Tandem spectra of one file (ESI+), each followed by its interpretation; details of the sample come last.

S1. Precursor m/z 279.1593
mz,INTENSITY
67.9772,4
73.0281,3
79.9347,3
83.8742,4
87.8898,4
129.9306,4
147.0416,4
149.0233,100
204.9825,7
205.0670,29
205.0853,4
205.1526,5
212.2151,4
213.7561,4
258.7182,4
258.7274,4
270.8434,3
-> Tentatively Dibutyl phthalate, CCCCOC(=O)c1ccccc1C(=O)OCCCC or a related isomer (C16H22O4, [M+H]+). Class: Benzene and substituted derivatives. A better scan would help confirm this. Confidence 0.60. Elutes at 15.9 min.
Assigned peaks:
149.0233 = C8H5O3+ (loss of C8H18O)
Chance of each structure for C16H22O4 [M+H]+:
Dibutyl phthalate, CCCCOC(=O)c1ccccc1C(=O)OCCCC, p=39%
Butyl isobutyl phthalate, CCCCOC(=O)c1ccccc1C(=O)OCC(C)C, p=10%
Diisobutyl phthalate, CC(C)COC(=O)c1ccccc1C(=O)OCC(C)C, p=4%
other, p=47%

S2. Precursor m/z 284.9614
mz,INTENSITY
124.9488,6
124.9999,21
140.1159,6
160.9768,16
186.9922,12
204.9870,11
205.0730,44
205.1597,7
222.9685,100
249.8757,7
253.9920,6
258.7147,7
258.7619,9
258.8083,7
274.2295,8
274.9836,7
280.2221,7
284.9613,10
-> [M+H]+ of C6H12Cl3O4P, probably Tris(2-chloroethyl) phosphate, O=P(OCCCl)(OCCCl)OCCCl. Class: Organic phosphoric acids and derivatives. A better scan would help confirm this. Confidence 0.89. Elutes at 17.7 min.
Chance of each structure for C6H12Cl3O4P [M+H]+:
Tris(2-chloroethyl) phosphate, O=P(OCCCl)(OCCCl)OCCCl, p=89%
other, p=11%

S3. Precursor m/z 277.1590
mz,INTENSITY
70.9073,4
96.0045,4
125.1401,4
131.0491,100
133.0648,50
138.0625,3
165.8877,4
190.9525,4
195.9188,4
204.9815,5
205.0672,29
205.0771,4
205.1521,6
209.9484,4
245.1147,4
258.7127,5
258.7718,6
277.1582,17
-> Tentative composition C20H21O+. A better scan would help confirm this. Confidence 0.71. Elutes at 20.7 min.
Assigned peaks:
131.0491 = C9H7O+ (loss of C11H14)
133.0648 = C9H9O+ (loss of C11H12)
277.1582 = precursor

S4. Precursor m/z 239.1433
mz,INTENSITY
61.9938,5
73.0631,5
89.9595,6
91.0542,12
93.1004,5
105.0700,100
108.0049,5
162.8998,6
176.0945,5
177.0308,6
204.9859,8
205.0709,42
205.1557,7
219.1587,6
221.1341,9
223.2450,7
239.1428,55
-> C17H19O+; most likely C17H18O as [M+H]+. No structure assigned. A better scan would help confirm this. Confidence 0.90. Elutes at 15.8 min.
Assigned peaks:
91.0542 = C7H7+ (loss of C10H12O)
105.0700 = C8H9+ (loss of C9H10O)
239.1428 = precursor

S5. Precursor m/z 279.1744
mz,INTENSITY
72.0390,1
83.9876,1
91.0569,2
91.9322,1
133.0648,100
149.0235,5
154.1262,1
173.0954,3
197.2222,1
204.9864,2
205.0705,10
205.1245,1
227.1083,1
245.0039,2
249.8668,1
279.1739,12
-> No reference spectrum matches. Formula candidates: C20H23O+ (score 0.48, explains 33%). Elutes at 21.7 min.

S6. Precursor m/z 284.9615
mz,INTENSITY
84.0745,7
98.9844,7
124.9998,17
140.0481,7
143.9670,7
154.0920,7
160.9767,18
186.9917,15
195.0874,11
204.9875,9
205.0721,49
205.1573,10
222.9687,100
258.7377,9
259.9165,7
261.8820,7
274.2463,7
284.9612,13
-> [M+H]+ of C6H12Cl3O4P, probably Tris(2-chloroethyl) phosphate, O=P(OCCCl)(OCCCl)OCCCl. Class: Organic phosphoric acids and derivatives. A better scan would help confirm this. Confidence 0.85. Elutes at 17.8 min.
Chance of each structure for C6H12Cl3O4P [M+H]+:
Tris(2-chloroethyl) phosphate, O=P(OCCCl)(OCCCl)OCCCl, p=85%
other, p=15%

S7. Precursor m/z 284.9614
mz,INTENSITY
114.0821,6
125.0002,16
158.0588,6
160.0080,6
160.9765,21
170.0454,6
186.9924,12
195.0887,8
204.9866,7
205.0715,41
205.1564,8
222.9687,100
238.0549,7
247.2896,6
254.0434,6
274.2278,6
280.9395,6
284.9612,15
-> [M+H]+ of C6H12Cl3O4P, probably Tris(2-chloroethyl) phosphate, O=P(OCCCl)(OCCCl)OCCCl. Class: Organic phosphoric acids and derivatives. A better scan would help confirm this. Confidence 0.85. Elutes at 17.2 min.
Chance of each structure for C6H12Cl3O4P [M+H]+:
Tris(2-chloroethyl) phosphate, O=P(OCCCl)(OCCCl)OCCCl, p=85%
other, p=15%

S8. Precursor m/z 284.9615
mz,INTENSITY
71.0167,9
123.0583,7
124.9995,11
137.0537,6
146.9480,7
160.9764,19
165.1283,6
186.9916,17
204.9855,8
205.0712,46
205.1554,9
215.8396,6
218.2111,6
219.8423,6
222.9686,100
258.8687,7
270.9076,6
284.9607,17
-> [M+H]+ of C6H12Cl3O4P, probably Tris(2-chloroethyl) phosphate, O=P(OCCCl)(OCCCl)OCCCl. Class: Organic phosphoric acids and derivatives. A better scan would help confirm this. Confidence 0.87. Elutes at 17.0 min.
Chance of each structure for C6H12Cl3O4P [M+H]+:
Tris(2-chloroethyl) phosphate, O=P(OCCCl)(OCCCl)OCCCl, p=87%
other, p=13%

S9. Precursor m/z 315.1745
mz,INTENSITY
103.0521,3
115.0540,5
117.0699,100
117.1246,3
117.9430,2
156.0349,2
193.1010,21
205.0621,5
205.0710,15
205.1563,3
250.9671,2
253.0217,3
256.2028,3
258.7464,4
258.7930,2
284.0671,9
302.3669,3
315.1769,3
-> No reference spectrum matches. Formula candidates: C23H23O+ (score 0.27, explains 35%). By mass alone: 117.0699 C9H9+, 115.0540 C9H7+. Elutes at 18.9 min.

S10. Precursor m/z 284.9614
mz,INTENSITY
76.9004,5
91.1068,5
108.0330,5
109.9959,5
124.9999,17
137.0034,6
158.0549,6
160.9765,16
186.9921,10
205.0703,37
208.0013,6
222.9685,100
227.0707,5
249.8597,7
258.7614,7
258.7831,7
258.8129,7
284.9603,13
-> [M+H]+ of C6H12Cl3O4P, probably Tris(2-chloroethyl) phosphate, O=P(OCCCl)(OCCCl)OCCCl. Class: Organic phosphoric acids and derivatives. A better scan would help confirm this. Confidence 0.85. Elutes at 17.0 min.
Chance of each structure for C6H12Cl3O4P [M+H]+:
Tris(2-chloroethyl) phosphate, O=P(OCCCl)(OCCCl)OCCCl, p=85%
other, p=15%

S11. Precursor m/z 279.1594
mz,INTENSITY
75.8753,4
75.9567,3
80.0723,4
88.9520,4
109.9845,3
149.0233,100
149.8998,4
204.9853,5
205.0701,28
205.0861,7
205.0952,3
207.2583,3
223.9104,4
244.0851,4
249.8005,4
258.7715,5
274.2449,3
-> Tentatively Dibutyl phthalate, CCCCOC(=O)c1ccccc1C(=O)OCCCC or a related isomer (C16H22O4, [M+H]+). Class: Benzene and substituted derivatives. A better scan would help confirm this. Confidence 0.60. Elutes at 15.7 min.
Assigned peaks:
149.0233 = C8H5O3+ (loss of C8H18O)
205.0861 = C12H13O3+ (loss of C4H10O)
Chance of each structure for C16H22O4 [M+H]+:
Dibutyl phthalate, CCCCOC(=O)c1ccccc1C(=O)OCCCC, p=39%
Butyl isobutyl phthalate, CCCCOC(=O)c1ccccc1C(=O)OCC(C)C, p=6%
Diisobutyl phthalate, CC(C)COC(=O)c1ccccc1C(=O)OCC(C)C, p=4%
other, p=51%

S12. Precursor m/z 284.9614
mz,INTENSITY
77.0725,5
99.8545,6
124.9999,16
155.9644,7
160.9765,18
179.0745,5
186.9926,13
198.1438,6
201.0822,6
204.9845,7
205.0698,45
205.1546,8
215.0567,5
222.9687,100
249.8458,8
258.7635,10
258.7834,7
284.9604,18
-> [M+H]+ of C6H12Cl3O4P, probably Tris(2-chloroethyl) phosphate, O=P(OCCCl)(OCCCl)OCCCl. Class: Organic phosphoric acids and derivatives. A better scan would help confirm this. Confidence 0.89. Elutes at 18.2 min.
Chance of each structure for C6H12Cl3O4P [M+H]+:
Tris(2-chloroethyl) phosphate, O=P(OCCCl)(OCCCl)OCCCl, p=89%
other, p=11%

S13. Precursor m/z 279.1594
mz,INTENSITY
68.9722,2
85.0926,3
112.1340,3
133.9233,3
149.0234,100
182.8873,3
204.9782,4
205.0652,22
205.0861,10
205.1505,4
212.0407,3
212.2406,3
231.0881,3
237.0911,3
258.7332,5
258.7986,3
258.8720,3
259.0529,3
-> Tentatively Dibutyl phthalate, CCCCOC(=O)c1ccccc1C(=O)OCCCC or a related isomer (C16H22O4, [M+H]+). Class: Benzene and substituted derivatives. Confidence 0.65. Elutes at 15.9 min.
Assigned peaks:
149.0234 = C8H5O3+ (loss of C8H18O)
205.0861 = C12H13O3+ (loss of C4H10O)
Chance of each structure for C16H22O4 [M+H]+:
Dibutyl phthalate, CCCCOC(=O)c1ccccc1C(=O)OCCCC, p=43%
Butyl isobutyl phthalate, CCCCOC(=O)c1ccccc1C(=O)OCC(C)C, p=9%
Diisobutyl phthalate, CC(C)COC(=O)c1ccccc1C(=O)OCC(C)C, p=4%
other, p=44%

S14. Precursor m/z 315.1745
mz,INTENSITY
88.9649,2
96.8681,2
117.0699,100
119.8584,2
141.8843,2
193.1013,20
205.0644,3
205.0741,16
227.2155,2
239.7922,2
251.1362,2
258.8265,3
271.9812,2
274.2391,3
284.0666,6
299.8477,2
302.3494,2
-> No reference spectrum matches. Formula candidates: C23H23O+ (score 0.78, explains 41%). Assuming C23H23O+: fragments: 193.1013 C15H13+, 117.0699 C9H9+. Elutes at 18.7 min.

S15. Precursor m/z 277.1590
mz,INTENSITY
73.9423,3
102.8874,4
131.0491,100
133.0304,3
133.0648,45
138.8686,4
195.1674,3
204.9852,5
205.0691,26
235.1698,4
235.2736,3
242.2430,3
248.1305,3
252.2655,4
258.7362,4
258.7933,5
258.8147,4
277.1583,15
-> Tentative composition C20H21O+. A better scan would help confirm this. Confidence 0.71. Elutes at 20.7 min.
Assigned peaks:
131.0491 = C9H7O+ (loss of C11H14)
133.0648 = C9H9O+ (loss of C11H12)
277.1583 = precursor

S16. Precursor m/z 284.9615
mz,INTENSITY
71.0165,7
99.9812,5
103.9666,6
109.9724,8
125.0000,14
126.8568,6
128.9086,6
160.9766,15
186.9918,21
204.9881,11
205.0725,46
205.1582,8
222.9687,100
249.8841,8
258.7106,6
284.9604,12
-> [M+H]+ of C6H12Cl3O4P; best candidate, uncertain: Tris(2-chloroethyl) phosphate, O=P(OCCCl)(OCCCl)OCCCl. A better scan would help confirm this. Confidence 0.54. Elutes at 18.6 min.
Chance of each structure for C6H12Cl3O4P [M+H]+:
Tris(2-chloroethyl) phosphate, O=P(OCCCl)(OCCCl)OCCCl, p=54%
other, p=46%

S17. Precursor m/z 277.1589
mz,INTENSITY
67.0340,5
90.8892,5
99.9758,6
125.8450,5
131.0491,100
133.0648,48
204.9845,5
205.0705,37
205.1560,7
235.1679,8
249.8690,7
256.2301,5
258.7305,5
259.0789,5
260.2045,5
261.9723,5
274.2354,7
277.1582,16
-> Tentative composition C20H21O+. A better scan would help confirm this. Confidence 0.71. Elutes at 20.8 min.
Assigned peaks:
131.0491 = C9H7O+ (loss of C11H14)
133.0648 = C9H9O+ (loss of C11H12)
277.1582 = precursor

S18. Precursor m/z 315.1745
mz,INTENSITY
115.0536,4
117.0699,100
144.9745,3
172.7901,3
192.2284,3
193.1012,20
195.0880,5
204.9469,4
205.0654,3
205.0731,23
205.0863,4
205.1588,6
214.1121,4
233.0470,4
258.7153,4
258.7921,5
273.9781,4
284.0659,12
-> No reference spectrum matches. Formula candidates: C23H23O+ (score 0.17, explains 31%). By mass alone: 117.0699 C9H9+. Elutes at 18.7 min.

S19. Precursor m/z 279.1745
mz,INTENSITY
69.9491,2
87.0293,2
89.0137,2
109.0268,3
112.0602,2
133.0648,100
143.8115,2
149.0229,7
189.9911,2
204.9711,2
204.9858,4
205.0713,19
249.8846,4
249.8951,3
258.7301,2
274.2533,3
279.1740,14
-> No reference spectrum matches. Formula candidates: C20H23O+ (score 0.20, explains 26%). Elutes at 21.7 min.

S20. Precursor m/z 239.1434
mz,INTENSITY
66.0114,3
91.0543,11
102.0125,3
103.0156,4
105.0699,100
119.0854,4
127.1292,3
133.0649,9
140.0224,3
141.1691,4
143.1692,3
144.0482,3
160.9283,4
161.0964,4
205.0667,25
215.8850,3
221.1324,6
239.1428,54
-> C17H19O+; most likely C17H18O as [M+H]+. No structure assigned. A better scan would help confirm this. Confidence 0.83. Elutes at 15.7 min.
Assigned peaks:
91.0543 = C7H7+ (loss of C10H12O)
105.0699 = C8H9+ (loss of C9H10O)
119.0854 = C9H11+ (loss of C8H8O)
133.0649 = C9H9O+ (loss of C8H10)
221.1324 = C17H17+ (loss of H2O)
239.1428 = precursor

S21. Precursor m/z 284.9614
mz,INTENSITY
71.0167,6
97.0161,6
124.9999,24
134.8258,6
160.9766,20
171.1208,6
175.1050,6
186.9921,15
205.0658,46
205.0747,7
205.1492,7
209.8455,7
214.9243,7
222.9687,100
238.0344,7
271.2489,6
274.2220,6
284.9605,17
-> [M+H]+ of C6H12Cl3O4P; best candidate, uncertain: Tris(2-chloroethyl) phosphate, O=P(OCCCl)(OCCCl)OCCCl. A better scan would help confirm this. Confidence 0.58. Elutes at 16.3 min.
Chance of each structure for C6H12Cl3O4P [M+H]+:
Tris(2-chloroethyl) phosphate, O=P(OCCCl)(OCCCl)OCCCl, p=58%
other, p=42%

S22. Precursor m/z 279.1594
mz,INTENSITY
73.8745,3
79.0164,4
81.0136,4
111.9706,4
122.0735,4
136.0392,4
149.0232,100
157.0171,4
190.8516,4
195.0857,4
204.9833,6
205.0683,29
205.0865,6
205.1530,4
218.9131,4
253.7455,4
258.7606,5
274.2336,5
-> Tentatively Dibutyl phthalate, CCCCOC(=O)c1ccccc1C(=O)OCCCC or a related isomer (C16H22O4, [M+H]+). Class: Benzene and substituted derivatives. A better scan would help confirm this. Confidence 0.59. Elutes at 15.8 min.
Assigned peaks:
149.0232 = C8H5O3+ (loss of C8H18O)
205.0865 = C12H13O3+ (loss of C4H10O)
Chance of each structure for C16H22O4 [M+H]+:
Dibutyl phthalate, CCCCOC(=O)c1ccccc1C(=O)OCCCC, p=27%
Butyl isobutyl phthalate, CCCCOC(=O)c1ccccc1C(=O)OCC(C)C, p=5%
Diisobutyl phthalate, CC(C)COC(=O)c1ccccc1C(=O)OCC(C)C, p=3%
other, p=65%

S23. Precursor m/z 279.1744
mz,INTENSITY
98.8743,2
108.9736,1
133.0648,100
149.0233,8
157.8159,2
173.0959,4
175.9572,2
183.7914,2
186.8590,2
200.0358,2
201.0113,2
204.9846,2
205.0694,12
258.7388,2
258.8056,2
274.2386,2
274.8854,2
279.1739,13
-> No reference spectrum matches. Formula candidates: C20H23O+ (score 0.27, explains 31%). Elutes at 21.8 min.

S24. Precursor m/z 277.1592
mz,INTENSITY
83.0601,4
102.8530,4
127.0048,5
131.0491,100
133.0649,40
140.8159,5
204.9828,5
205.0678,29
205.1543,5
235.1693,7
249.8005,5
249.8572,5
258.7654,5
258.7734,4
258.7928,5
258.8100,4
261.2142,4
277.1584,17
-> Tentative composition C20H21O+. A better scan would help confirm this. Confidence 0.64. Elutes at 20.7 min.
Assigned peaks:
131.0491 = C9H7O+ (loss of C11H14)
133.0649 = C9H9O+ (loss of C11H12)
277.1584 = precursor

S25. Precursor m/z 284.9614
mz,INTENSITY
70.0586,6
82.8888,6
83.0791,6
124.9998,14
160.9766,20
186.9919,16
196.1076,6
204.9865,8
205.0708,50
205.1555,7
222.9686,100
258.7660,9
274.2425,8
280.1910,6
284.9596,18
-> [M+H]+ of C6H12Cl3O4P, probably Tris(2-chloroethyl) phosphate, O=P(OCCCl)(OCCCl)OCCCl. A better scan would help confirm this. Confidence 0.84. Elutes at 17.4 min.
Chance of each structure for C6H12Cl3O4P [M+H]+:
Tris(2-chloroethyl) phosphate, O=P(OCCCl)(OCCCl)OCCCl, p=84%
other, p=16%

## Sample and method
Listed for the study as a whole: microalgae, Cladophora, Ascophyllum nodosum, Saccorhiza polyschides
Instrument: LTQ Orbitrap
Strain: CCAP 914-1
Extract: ethyl acetate
Material: microalgal culture extract
Title: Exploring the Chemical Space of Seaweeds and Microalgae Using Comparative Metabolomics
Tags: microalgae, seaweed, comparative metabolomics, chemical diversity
